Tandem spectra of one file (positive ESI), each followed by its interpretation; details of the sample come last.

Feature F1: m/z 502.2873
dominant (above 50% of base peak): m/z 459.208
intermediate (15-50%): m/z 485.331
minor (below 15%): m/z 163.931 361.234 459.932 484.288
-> Ion formula C23H46NNaO7P+; adduct and structure open. This scan alone may not settle the call. Some main peaks are unassigned, so the spectrum may be mixed. Observed at 1092 s.

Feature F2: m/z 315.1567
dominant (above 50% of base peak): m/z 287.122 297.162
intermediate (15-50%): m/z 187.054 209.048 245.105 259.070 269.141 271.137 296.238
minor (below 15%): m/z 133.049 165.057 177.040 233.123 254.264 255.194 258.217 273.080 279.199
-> Tentative composition C19H23O4+. This scan alone may not settle the call. Observed at 1056 s.

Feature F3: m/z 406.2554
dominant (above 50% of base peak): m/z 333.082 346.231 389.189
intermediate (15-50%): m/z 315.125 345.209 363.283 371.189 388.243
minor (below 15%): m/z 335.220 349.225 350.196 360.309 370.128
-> Tentative composition C23H36NO5+. Some main peaks are unassigned, so the spectrum may be mixed. Observed at 1058 s.

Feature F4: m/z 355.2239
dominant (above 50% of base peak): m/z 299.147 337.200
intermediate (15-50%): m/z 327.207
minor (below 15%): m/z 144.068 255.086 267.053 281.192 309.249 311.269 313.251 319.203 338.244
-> Tentative composition C23H31O3+. This scan alone may not settle the call. Some main peaks are unassigned, so the spectrum may be mixed. Observed at 1069 s.

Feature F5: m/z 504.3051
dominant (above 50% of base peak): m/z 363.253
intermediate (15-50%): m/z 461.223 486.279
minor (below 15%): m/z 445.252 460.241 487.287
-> Ion formula C25H47NO7P+; adduct and structure open. This scan alone may not settle the call. Observed at 1088 s.

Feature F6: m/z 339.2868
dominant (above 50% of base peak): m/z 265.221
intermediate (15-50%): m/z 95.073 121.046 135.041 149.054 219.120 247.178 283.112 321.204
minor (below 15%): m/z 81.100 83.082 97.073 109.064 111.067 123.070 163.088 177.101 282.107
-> Tentative composition C21H39O3+. This scan alone may not settle the call. Some main peaks are unassigned, so the spectrum may be mixed. Observed at 1091 s.

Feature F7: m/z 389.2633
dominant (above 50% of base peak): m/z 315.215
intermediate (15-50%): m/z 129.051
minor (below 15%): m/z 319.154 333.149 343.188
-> No confident formula. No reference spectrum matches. Observed at 1087 s.

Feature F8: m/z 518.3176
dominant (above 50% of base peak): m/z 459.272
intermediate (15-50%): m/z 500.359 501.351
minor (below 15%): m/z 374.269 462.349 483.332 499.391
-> Tentative composition C24H50NNaO7P+. This scan alone may not settle the call. Observed at 1074 s.

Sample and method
Species: Homo sapiens
MS platform: LTQ Orbitrap Velos
Preparation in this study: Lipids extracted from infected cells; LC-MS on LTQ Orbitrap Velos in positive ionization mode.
Dose: MOI 5
Method: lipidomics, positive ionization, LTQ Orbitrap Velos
Treatment: icSARS-CoV delta ORF6 mutant infection
Material: cells
Time: 60 h post-infection
Strain: 2B4
Project: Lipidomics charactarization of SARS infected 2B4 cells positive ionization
Tags: proteomics
MassIVE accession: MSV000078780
